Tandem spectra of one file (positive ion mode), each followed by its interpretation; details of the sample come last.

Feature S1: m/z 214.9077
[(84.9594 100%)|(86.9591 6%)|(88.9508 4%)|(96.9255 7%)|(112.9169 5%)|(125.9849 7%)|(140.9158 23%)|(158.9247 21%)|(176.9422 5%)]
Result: Likely inorganic or metal-containing ion. Estimated probability 0.80. RT 40 s.

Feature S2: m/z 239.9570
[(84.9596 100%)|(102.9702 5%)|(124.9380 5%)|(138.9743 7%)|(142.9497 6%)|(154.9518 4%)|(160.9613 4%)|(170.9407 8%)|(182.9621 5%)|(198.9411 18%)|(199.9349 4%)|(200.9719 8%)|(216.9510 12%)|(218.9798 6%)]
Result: Likely inorganic or metal-containing ion. Estimated probability 0.80. RT 42 s.

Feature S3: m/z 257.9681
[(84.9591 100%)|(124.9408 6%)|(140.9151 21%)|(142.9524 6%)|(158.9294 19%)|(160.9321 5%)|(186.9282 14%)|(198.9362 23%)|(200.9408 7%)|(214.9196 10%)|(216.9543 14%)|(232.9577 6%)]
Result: Likely inorganic or metal-containing ion. Estimated probability 0.80. RT 42 s.

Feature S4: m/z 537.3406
[(121.0984 4%)|(161.0964 10%) = C11H13O+|(162.0985 4%)|(175.1118 5%) = C12H15O+|(205.1584 3%)|(215.1442 3%)|(233.1526 100%) = C15H21O2+|(234.1549 16%)|(251.1635 64%) = C15H23O3+|(252.1668 11%)|(253.1694 3%)|(269.1734 22%) = C15H25O4+|(270.1759 4%)]
Result: Best ion formula, uncertain: C30H49O8+. Estimated probability 0.73. RT 138 s.

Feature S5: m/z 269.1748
[(95.0858 27%) = C7H11+ (loss of C8H14O4)|(107.0869 26%) = C8H11+ (loss of C7H14O4)|(109.0656 24%) = C7H9O+ (loss of C8H16O3)|(121.1014 37%) = C9H13+ (loss of C6H12O4)|(135.0812 38%) = C9H11O+ (loss of C6H14O3)|(139.0763 19%) = C8H11O2+ (loss of C7H14O2)|(145.0997 23%) = C11H13+ (loss of C4H12O4)|(149.0984 20%)|(161.0962 100%)|(173.0946 38%) = C12H13O+ (loss of C3H12O3)|(173.1302 21%)|(175.1120 26%) = C12H15O+ (loss of C3H10O3)|(215.1450 22%) = C15H19O+ (loss of 3 H2O)|(233.1516 20%) = C15H21O2+ (loss of 2 H2O)]
Result: Likely formula C15H24O4 ([M+H]+, ion C15H25O4+). Estimated probability 0.83. RT 177 s.

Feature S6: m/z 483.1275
[(79.0545 12%) = C6H7+|(85.0255 11%)|(97.0295 10%) = C5H5O2+|(105.0344 42%) = C7H5O+|(127.0377 8%) = C6H7O3+|(135.0448 21%) = C8H7O2+|(145.0455 13%)|(153.0583 14%)|(163.0371 100%) = C9H7O3+|(164.0587 9%)|(181.0512 24%) = C9H9O4+|(182.0495 13%)|(285.0737 9%) = C16H13O5+ (loss of C9H10O5)|(286.0821 8%)]
Result: Best ion formula, uncertain: C25H23O10+. Estimated probability 0.51. RT 288 s.

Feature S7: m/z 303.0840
[(77.0376 15%) = C6H5+|(79.0534 19%) = C6H7+|(81.0724 8%)|(91.0701 7%)|(99.0372 6%)|(105.0333 100%) = C7H5O+ (loss of C9H10O5)|(106.0358 9%)|(107.0487 26%) = C7H7O+ (loss of C9H8O5)|(119.0519 6%)|(135.0454 32%) = C8H7O2+ (loss of C8H8O4)|(163.0377 23%) = C9H7O3+ (loss of C7H8O3)|(165.0520 7%)|(186.0826 6%)|(249.1506 6%)]
Result: Best ion formula, uncertain: C16H15O6+. Estimated probability 0.75. RT 298 s.
Structure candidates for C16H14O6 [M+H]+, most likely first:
  CC(=O)OC(C=C1C=CC(=O)O1)COC(=O)c1ccccc1 0.09
  O=C(OCC12CCC(O1)C1C(=O)OC(=O)C12)c1ccccc1 0.09
  O=C(OCC1CC2OC1C1C(=O)OC(=O)C21)c1ccccc1 0.03
  other 0.79

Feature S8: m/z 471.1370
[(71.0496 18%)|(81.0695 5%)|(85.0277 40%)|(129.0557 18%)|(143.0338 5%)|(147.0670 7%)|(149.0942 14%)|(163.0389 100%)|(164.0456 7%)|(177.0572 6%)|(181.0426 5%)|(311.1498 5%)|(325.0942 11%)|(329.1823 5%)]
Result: Likely metal adduct ion. Estimated probability 0.58. RT 356 s.

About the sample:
Organism or sample type: Eremophila scoparia
Mass spectrometer: micrOTOF-Q II
Sample metadata: phylogenetic clade: h3; material: leaf extract; setting: eremean
Project: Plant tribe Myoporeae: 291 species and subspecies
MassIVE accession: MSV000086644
